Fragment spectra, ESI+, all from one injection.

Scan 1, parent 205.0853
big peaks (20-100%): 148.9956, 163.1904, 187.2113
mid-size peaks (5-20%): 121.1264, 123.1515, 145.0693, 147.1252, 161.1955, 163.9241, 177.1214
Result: Best ion formula, uncertain: C12H13O3+. A better scan would help confirm this. Some main peaks are unassigned, so the spectrum may be mixed. RT 13.1 min.

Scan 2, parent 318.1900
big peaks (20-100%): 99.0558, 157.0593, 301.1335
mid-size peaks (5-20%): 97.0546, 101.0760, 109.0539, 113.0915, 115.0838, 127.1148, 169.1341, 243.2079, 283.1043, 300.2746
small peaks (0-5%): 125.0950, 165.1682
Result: Composition C15H28NO6+; not identified further. A better scan would help confirm this. Some main peaks are unassigned, so the spectrum may be mixed. RT 13.1 min.

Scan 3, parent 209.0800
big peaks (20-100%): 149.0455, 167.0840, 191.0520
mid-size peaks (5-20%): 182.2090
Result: Best ion formula, uncertain: C11H13O4+. A better scan would help confirm this. Some main peaks are unassigned, so the spectrum may be mixed. RT 13.2 min.

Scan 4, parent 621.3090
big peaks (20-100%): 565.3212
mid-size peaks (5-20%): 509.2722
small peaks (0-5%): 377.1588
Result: Best ion formula, uncertain: C33H51O7P2+. A better scan would help confirm this. RT 13.2 min.
Possible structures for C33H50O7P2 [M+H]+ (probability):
- CC(C)(C)c1ccc(OP2OCC3(CO2)COP(=O)(Oc2ccc(C(C)(C)C)cc2C(C)(C)C)OC3)c(C(C)(C)C)c1: 22%
- not listed: 78%
Annotated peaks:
- 565.3212 C31H51O5P2+ loss of C2O2

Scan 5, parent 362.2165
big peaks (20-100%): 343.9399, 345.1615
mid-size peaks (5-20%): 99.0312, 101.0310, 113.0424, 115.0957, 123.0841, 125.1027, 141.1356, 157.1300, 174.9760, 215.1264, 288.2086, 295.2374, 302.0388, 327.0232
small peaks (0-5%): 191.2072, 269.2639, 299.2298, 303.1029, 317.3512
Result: Composition C17H32NO7+; not identified further. A better scan would help confirm this. Some main peaks are unassigned, so the spectrum may be mixed. RT 13.3 min.

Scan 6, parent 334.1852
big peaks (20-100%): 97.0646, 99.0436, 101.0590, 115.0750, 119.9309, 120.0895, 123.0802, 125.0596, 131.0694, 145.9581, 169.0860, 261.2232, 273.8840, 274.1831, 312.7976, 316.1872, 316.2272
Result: C15H28NO7+; most likely C15H24O7 as [M+NH4]+. No structure assigned. A better scan would help confirm this. RT 13.3 min.
Annotated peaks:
- 97.0646 C6H9O+
- 99.0436 C5H7O2+
- 101.0590 C5H9O2+
- 115.0750 C6H11O2+
- 123.0802 C8H11O+
- 125.0596 C7H9O2+
- 131.0694 C6H11O3+
- 169.0860 C9H13O3+

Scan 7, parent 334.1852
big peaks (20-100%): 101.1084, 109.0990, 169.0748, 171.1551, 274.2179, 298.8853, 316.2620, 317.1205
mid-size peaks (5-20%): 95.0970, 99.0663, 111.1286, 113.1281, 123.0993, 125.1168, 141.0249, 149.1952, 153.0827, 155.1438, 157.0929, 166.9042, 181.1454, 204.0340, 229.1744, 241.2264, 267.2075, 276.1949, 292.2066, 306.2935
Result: Composition C15H28NO7+; not identified further. A better scan would help confirm this. Some main peaks are unassigned, so the spectrum may be mixed. RT 13.3 min.

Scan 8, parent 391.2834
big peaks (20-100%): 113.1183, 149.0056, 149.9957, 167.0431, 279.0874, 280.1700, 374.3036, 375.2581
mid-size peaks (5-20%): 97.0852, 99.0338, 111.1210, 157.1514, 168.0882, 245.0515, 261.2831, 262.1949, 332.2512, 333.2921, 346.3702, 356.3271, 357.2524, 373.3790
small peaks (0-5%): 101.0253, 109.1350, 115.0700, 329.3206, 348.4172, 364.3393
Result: Composition C24H39O4+; not identified further. A better scan would help confirm this. Some main peaks are unassigned, so the spectrum may be mixed. RT 13.3 min.

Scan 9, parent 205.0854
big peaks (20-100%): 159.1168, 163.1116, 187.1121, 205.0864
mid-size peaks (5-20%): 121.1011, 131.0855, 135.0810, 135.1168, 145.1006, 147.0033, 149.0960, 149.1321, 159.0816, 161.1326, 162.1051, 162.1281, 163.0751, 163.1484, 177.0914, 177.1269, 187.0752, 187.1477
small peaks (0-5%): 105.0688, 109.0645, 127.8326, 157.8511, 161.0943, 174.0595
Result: Best ion formula, uncertain: C12H13O3+. A better scan would help confirm this. RT 13.3 min.

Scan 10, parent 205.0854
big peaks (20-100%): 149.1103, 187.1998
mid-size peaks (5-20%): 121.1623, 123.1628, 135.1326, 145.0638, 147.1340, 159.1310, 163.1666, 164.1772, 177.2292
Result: Best ion formula, uncertain: C12H13O3+. A better scan would help confirm this. Some main peaks are unassigned, so the spectrum may be mixed. RT 13.3 min.

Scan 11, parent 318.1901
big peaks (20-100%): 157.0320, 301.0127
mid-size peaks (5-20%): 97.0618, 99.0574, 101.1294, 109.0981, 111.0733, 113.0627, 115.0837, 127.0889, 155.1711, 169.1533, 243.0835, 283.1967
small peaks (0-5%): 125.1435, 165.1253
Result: Composition C15H28NO6+; not identified further. A better scan would help confirm this. Some main peaks are unassigned, so the spectrum may be mixed. RT 13.4 min.

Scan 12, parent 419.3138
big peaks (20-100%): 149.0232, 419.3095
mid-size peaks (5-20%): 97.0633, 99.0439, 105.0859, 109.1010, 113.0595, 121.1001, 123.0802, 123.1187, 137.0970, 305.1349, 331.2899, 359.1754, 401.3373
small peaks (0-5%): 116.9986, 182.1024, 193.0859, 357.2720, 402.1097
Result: Low-mass fragments fit 123.0802 C8H11O+, 113.0595 C6H9O2+, 109.1010 C8H13+, 99.0439 C5H7O2+. Ranked ion formulas (unconfirmed): C26H43O4+ 0.45. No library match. RT 13.4 min.

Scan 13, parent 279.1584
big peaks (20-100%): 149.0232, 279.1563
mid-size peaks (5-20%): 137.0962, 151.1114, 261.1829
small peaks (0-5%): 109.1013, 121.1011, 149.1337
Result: C16H23O4+; most likely C16H22O4 as [M+H]+. No structure assigned. Class: Benzene and substituted derivatives. RT 13.4 min.
Possible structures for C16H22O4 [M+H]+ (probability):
- Dibutyl phthalate, CCCCOC(=O)c1ccccc1C(=O)OCCCC: 30%
- Diisobutyl phthalate, CC(C)COC(=O)c1ccccc1C(=O)OCC(C)C: 7%
- MEHP, CCCCC(CC)COC(=O)c1ccccc1C(=O)O: 5%
- not listed: 58%
Annotated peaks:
- 109.1013 C8H13+
- 121.1011 C9H13+
- 137.0962 C9H13O+
- 149.0232 C8H5O3+
- 151.1114 C10H15O+
- 279.1563 C16H23O4+ (precursor)

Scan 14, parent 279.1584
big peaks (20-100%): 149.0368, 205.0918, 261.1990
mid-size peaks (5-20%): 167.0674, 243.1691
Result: Composition C16H23O4+; not identified further. A better scan would help confirm this. Some main peaks are unassigned, so the spectrum may be mixed. RT 13.4 min.

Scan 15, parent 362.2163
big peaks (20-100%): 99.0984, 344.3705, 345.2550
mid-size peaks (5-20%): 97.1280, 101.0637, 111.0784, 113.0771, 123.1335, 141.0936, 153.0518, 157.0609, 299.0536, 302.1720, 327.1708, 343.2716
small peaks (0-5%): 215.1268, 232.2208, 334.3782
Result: Composition C17H32NO7+; not identified further. A better scan would help confirm this. Some main peaks are unassigned, so the spectrum may be mixed. RT 13.4 min.

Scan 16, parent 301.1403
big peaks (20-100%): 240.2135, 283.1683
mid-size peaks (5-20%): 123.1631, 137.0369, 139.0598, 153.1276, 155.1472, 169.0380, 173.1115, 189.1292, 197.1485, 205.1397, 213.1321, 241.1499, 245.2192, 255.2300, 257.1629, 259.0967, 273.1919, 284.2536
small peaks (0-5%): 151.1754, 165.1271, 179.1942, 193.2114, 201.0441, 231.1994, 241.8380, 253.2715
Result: Best ion formula, uncertain: C16H22NaO4+. A better scan would help confirm this. RT 13.4 min.

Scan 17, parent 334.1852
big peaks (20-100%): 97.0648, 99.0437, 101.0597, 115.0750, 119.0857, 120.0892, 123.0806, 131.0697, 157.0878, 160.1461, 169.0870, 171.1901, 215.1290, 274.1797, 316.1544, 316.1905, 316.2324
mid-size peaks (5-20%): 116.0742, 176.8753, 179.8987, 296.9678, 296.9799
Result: Low-mass fragments fit 123.0806 C8H11O+, 119.0857 C9H11+, 115.0750 C6H11O2+, 101.0597 C5H9O2+, 99.0437 C5H7O2+, 97.0648 C6H9O+. Ranked ion formulas (unconfirmed): C15H28NO7+ 0.47. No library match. RT 13.5 min.

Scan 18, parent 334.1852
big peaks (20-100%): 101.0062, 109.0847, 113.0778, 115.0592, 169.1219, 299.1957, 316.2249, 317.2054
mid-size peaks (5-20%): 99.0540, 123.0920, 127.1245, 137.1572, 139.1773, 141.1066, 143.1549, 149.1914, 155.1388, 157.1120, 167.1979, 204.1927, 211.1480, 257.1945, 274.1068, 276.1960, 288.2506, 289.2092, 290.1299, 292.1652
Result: Low-mass fragments fit 169.1219 C10H17O2+, 123.0920 C7H11N2+. Formula: undetermined. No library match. RT 13.5 min.

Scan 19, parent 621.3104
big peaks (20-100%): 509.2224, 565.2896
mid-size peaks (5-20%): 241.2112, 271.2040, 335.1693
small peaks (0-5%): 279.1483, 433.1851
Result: Composition C33H51O7P2+; not identified further. A better scan would help confirm this. RT 13.5 min.

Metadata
Organism or sample type: Homo sapiens
Acquired on: LTQ Orbitrap Velos
Time: 8 h
Material: hepatocarcinoma cell line cells
Treatment: mock infection (no virus)
Extract: chloroform/methanol lipid phase (MPLEx)
Method: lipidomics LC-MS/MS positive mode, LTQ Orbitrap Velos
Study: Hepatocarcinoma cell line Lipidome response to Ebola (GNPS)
Tags: omics, lipidomics, Ebola
